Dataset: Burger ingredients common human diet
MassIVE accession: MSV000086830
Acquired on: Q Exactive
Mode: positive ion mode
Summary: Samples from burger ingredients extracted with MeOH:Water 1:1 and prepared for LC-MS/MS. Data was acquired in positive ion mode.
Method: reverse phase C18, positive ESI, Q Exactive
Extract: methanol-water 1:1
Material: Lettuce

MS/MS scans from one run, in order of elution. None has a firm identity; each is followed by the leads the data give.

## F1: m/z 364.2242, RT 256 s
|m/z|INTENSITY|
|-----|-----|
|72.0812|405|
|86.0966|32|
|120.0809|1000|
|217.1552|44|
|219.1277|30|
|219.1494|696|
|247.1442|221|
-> Tentatively Val-Phe-Val, CC(C)C(N)C(=O)NC(Cc1ccccc1)C(=O)NC(C(=O)O)C(C)C or a related isomer (C19H29N3O4, [M+H]+).
Assigned peaks: m/z 72.0812 C4H10N+; m/z 120.0809 C8H10N+; m/z 217.1552 C10H21N2O3+; m/z 219.1494 C13H19N2O+; m/z 247.1442 C14H19N2O2+
Candidates for C19H29N3O4 [M+H]+, with the chance of each: Phe-Val-Val, CC(C)C(NC(=O)C(NC(=O)C(N)Cc1ccccc1)C(C)C)C(=O)O (0.30); Val-Phe-Val, CC(C)C(N)C(=O)NC(Cc1ccccc1)C(=O)NC(C(=O)O)C(C)C (0.05); not listed (0.65)

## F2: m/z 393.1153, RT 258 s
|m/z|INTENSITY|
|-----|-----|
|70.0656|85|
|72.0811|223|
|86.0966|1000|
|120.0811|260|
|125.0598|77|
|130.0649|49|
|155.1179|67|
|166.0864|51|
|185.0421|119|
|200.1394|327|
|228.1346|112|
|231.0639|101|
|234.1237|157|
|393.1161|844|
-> By mass alone: 155.1179 C8H15N2O+, 125.0598 C7H9O2+, 120.0811 C8H10N+, 86.0966 C5H12N+, 72.0811 C4H10N+, 70.0656 C4H8N+. Commonly read as 120.0811 (phenylalanine immonium), 86.0966 (leucine or isoleucine immonium), though other structures fit. Formula: undetermined. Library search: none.

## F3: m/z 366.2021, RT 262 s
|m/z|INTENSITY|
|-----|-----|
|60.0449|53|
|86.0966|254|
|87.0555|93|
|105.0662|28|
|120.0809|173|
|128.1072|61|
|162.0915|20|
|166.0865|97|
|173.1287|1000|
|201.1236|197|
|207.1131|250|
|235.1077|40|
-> Tentatively Ser-Leu-Phe, CC(C)CC(NC(=O)C(N)CO)C(=O)NC(Cc1ccccc1)C(=O)O or a related isomer (C18H27N3O5, [M+H]+).
Assigned peaks: m/z 60.0449 C2H6NO+; m/z 86.0966 C5H12N+; m/z 87.0555 C3H7N2O+; m/z 120.0809 C8H10N+; m/z 128.1072 C7H14NO+; m/z 166.0865 C9H12NO2+; m/z 173.1287 C8H17N2O2+; m/z 201.1236 C9H17N2O3+; m/z 207.1131 C11H15N2O2+
Candidates for C18H27N3O5 [M+H]+, with the chance of each: Ser-Leu-Phe, CC(C)CC(NC(=O)C(N)CO)C(=O)NC(Cc1ccccc1)C(=O)O (0.26); Ser-Ile-Phe, CCC(C)C(NC(=O)C(N)CO)C(=O)NC(Cc1ccccc1)C(=O)O (0.07); not listed (0.67)
